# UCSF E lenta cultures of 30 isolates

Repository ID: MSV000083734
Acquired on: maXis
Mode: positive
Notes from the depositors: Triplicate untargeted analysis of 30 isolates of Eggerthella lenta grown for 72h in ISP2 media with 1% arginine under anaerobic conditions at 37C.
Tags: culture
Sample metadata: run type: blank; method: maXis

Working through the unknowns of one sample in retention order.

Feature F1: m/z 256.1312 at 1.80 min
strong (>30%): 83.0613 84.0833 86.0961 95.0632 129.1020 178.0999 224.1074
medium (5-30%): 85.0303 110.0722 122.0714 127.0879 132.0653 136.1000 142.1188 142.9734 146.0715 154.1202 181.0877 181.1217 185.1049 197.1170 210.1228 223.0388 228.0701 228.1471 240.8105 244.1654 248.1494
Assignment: Neutral losses: C5H7NO3 to 127.0879, C6H10O4 to 110.0722. By mass alone: 127.0879 C6H11N2O+, 122.0714 C6H8N3+, 86.0961 C5H12N+, 83.0613 C4H7N2+. No confident formula. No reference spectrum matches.

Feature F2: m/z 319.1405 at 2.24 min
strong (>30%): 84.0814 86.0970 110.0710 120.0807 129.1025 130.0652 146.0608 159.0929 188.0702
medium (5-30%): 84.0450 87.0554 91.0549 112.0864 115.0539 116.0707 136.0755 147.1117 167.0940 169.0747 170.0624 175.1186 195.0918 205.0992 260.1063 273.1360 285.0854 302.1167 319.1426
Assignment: Tentatively Asn-Trp, NC(=O)CC(N)C(=O)NC(Cc1c[nH]c2ccccc12)C(=O)O or a related isomer (C15H18N4O4, [M+H]+). Estimated probability 0.51.
Annotated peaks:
- m/z 319.1426 precursor
- m/z 273.1360 C14H17N4O2+ (loss of CH2O2)
- m/z 205.0992 C11H13N2O2+
- m/z 195.0918 C13H11N2+
- m/z 169.0747 C8H11NO3+•
- m/z 167.0940 C7H11N4O+
- m/z 159.0929 C10H11N2+
- m/z 146.0608 C9H8NO+
- m/z 136.0755 C8H10NO+
- m/z 130.0652 C9H8N+
- m/z 129.1025 C6H13N2O+
- m/z 120.0807 C8H10N+
- m/z 116.0707 C5H10NO2+
- m/z 115.0539 C9H7+
- m/z 112.0864 C5H10N3+
- m/z 110.0710 C5H8N3+
- m/z 91.0549 C7H7+
- m/z 87.0554 C3H7N2O+
- m/z 86.0970 C5H12N+
- m/z 84.0814 C5H10N+
- m/z 84.0450 C4H6NO+
Possible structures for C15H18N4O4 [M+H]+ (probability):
- Asn-Trp, NC(=O)CC(N)C(=O)NC(Cc1c[nH]c2ccccc12)C(=O)O: 0.29
- NCC(=O)NCC(=O)NC(Cc1c[nH]c2ccccc12)C(=O)O: 0.03
- something else: 0.68

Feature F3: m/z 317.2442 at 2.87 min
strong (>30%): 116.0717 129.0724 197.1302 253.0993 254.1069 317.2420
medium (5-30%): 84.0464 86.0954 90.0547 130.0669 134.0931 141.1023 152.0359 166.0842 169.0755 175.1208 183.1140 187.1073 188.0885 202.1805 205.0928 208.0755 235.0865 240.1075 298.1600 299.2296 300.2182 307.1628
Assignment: Neutral losses: NH3 to 300.2182. By mass alone: 116.0717 C5H10NO2+, 90.0547 C3H8NO2+. No confident formula. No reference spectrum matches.

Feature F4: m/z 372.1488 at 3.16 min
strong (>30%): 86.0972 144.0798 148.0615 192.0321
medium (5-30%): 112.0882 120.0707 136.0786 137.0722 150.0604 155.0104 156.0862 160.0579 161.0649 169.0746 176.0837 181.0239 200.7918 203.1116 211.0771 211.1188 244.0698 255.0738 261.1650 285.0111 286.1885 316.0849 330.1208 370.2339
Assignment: Neutral losses: C4H8 to 316.0849. By mass alone: 86.0972 C5H12N+. No confident formula. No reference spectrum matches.

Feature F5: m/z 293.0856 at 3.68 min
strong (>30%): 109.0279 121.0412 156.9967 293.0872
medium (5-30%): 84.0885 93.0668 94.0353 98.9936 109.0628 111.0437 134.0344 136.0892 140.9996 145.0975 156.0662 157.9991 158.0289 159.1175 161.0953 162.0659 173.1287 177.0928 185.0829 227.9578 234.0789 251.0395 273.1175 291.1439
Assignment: Neutral losses: C3H6 to 251.0395. By mass alone: 159.1175 C12H15+, 145.0975 C6H13N2O2+. No confident formula. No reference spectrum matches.

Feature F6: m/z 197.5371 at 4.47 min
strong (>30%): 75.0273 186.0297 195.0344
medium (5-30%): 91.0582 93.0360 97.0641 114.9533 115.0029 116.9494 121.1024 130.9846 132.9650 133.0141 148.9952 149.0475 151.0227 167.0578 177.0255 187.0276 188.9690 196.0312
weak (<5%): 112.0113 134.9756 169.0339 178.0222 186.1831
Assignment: No confident formula. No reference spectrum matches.

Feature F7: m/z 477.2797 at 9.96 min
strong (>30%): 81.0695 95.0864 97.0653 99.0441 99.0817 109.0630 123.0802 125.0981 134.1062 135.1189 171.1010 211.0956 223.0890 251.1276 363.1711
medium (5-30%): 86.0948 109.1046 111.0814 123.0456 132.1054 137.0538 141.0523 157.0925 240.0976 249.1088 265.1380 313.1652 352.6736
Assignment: By mass alone: 111.0814 C7H11O+, 99.0817 C6H11O+, 95.0864 C7H11+, 81.0695 C6H9+. No confident formula. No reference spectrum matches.
